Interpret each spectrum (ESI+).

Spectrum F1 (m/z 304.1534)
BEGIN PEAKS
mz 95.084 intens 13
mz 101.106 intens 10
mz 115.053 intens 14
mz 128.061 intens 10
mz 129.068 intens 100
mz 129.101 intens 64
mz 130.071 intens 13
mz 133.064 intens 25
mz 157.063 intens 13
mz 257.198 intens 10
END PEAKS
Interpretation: Fragments with one fitting formula: 101.106 C5H13N2+. No formula scored well. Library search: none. RT = 412 s

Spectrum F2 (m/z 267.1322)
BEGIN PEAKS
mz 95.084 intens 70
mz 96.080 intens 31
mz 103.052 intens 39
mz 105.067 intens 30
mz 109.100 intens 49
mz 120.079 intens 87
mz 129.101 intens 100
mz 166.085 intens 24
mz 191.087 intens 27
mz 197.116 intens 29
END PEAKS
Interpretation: Formula candidates: C13H19N2O4+ (67% of fragment height). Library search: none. RT = 415 s

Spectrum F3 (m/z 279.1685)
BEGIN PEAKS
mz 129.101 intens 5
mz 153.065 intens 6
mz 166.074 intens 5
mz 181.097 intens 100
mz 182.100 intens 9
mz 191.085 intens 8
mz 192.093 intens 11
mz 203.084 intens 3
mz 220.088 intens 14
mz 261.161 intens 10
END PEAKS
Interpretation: Formula candidates: C15H23N2O3+ (51% of fragment height). The first would be C15H22N2O3 as [M+H]+. If C15H23N2O3+: fragments: 181.097 C9H13N2O2+, 153.065 C7H9N2O2+. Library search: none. RT = 416 s

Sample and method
Source: Xenorhabdus
Instrument: impact
Preparation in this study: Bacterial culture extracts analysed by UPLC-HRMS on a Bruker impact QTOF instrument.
Dataset: Xenorhabdus Photorhabdus GoetheUni
MassIVE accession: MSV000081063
